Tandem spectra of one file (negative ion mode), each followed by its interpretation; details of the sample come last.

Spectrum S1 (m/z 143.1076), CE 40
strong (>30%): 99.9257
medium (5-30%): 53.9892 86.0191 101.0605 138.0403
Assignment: Likely formula C8H16O2 ([M-H]-, ion C8H15O2-). Much of the strong signal is not assigned to this ion. Eluted at 1508 s.

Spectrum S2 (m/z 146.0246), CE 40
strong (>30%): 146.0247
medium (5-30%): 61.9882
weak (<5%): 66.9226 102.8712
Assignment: The ion is C8H4NO2-. Eluted at 1508 s.

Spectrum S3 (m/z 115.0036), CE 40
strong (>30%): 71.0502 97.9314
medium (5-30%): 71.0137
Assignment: The ion is C4H3O4-. The spectrum may be mixed. Eluted at 1508 s.

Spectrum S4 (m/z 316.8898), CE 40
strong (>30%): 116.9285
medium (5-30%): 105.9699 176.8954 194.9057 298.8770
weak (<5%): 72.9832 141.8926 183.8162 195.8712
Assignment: Reads as inorganic or metal-containing ion. (p = 0.80). Eluted at 1509 s.

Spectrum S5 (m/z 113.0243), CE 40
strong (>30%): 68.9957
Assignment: Likely formula C5H6O3 ([M-H]-, ion C5H5O3-). Much of the strong signal is not assigned to this ion. The spectrum may be mixed. Eluted at 1509 s.

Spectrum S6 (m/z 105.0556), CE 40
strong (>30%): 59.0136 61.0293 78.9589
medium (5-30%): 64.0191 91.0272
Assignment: Mass differences fit C2H6O to 59.0136. No formula scored well. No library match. Eluted at 1510 s.

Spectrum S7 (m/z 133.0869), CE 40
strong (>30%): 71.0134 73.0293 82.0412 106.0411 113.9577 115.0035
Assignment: The ion is C6H13O3-. Eluted at 1511 s.

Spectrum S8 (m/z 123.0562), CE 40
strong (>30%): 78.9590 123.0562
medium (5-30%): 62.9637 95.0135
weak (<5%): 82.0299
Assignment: Likely formula C6H8N2O ([M-H]-, ion C6H7N2O-). The spectrum may be mixed. Eluted at 1512 s.

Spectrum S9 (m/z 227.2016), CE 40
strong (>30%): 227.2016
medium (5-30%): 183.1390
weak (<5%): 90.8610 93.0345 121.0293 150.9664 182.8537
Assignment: Likely formula C14H28O2 ([M-H]-, ion C14H27O2-). Eluted at 1513 s.

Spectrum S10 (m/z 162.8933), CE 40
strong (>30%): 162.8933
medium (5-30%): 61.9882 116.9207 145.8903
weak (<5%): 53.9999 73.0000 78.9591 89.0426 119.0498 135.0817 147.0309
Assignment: No formula scored well. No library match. The spectrum may be mixed. Eluted at 1513 s.

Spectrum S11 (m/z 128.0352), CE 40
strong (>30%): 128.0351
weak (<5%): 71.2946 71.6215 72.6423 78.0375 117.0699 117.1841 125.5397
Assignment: The ion is C5H6NO3-. A better scan would help confirm this. Eluted at 1514 s.

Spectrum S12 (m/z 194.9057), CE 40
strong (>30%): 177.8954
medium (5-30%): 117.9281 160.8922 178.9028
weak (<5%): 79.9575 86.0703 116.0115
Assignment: Reads as inorganic or metal-containing ion. (p = 0.80). Eluted at 1515 s.

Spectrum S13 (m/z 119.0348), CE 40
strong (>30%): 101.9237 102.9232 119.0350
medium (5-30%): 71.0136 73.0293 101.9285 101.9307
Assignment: Reads as inorganic or metal-containing ion. (p = 0.80) The spectrum may be mixed. Eluted at 1516 s.

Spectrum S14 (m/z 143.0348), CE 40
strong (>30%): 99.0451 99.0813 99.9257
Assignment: The ion is C6H7O4-. The spectrum may be mixed. Eluted at 1516 s.

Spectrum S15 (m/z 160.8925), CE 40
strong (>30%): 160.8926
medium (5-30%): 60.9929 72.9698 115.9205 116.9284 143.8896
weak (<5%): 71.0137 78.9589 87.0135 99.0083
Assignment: Reads as inorganic or metal-containing ion. (p = 0.80) The spectrum may be mixed. Eluted at 1517 s.

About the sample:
Mass spectrometer: Thermo Q Exactive HF-X Orbitrap
This injection: run type: pooled QC; method: data-dependent MS/MS, negative mode; material: Brain; chromatography: HILIC; SeQuant ZIC- pHILIC (150 x 2.1mm,5um)
Title: Balancing brain metabolic states during sickness and recovery sleep
